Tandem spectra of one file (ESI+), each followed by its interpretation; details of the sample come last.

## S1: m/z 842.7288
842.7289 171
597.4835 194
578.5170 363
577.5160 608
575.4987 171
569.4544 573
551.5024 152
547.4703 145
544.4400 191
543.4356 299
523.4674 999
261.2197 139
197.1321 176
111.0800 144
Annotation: Best ion formula, uncertain: C53H96NO6+. Class: Glycerolipids. Estimated probability 0.89. It comes off at 462 s.

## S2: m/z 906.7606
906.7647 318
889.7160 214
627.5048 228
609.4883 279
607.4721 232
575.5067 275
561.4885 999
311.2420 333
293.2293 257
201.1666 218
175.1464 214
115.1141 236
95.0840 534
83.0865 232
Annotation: Composition C58H100NO6+; not identified further. This scan alone may not settle the call. It comes off at 460 s.

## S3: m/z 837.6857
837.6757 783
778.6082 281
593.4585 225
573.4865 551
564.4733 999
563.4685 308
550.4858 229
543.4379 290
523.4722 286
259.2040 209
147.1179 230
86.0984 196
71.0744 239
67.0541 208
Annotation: Tentatively the lipid SM 42:1;O2 (C47H95N2O6P, [M+Na]+). This scan alone may not settle the call. Estimated probability 0.51. It comes off at 443 s.

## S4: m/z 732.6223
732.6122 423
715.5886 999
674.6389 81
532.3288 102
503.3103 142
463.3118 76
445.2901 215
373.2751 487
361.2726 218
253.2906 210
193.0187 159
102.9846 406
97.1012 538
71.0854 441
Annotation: Best ion formula, uncertain: C42H86NO6S+. This scan alone may not settle the call. Estimated probability 0.73. It comes off at 445 s.
Ranked candidates for C42H82O6S [M+NH4]+: octadecyl 3-(3-octadecoxy-3-oxopropyl)sulfonylpropanoate, CCCCCCCCCCCCCCCCCCOC(=O)CCS(=O)(=O)CCC(=O)OCCCCCCCCCCCCCCCCCC, p=0.23; CC(C)CCCCCCCCCCCCCCCOC(=O)CCS(=O)(=O)CCC(=O)OCCCCCCCCCCCCCCCC(C)C (in silico), p=0.04; not listed, p=0.73

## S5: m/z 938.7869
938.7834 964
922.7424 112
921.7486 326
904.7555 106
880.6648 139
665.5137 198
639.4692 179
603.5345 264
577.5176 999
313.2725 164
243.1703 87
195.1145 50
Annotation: Best ion formula, uncertain: C57H105NNaO7+. Another ion of the same compound would help confirm this. Estimated probability 0.86. It comes off at 451 s.

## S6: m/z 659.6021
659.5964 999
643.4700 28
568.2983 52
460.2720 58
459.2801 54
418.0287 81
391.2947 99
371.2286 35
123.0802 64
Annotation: Best ion formula, uncertain: C43H79O4+. This scan alone may not settle the call. It comes off at 441 s.

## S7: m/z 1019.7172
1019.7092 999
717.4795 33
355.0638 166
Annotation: Best ion formula, uncertain: C67H96NaO6+. Another ion of the same compound would help confirm this. It comes off at 446 s.

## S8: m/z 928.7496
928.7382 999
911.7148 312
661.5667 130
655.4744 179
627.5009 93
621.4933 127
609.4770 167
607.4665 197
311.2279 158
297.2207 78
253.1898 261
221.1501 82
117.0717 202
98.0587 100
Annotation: Best ion formula, uncertain: C60H98NO6+. Estimated probability 0.74. It comes off at 451 s.

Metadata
Instrument: 6560 Q-TOF LC/MS
Study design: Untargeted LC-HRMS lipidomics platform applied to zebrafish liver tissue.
Run details: run type: pooled QC
Data set: Lipidomics of zebrafish liver tissues
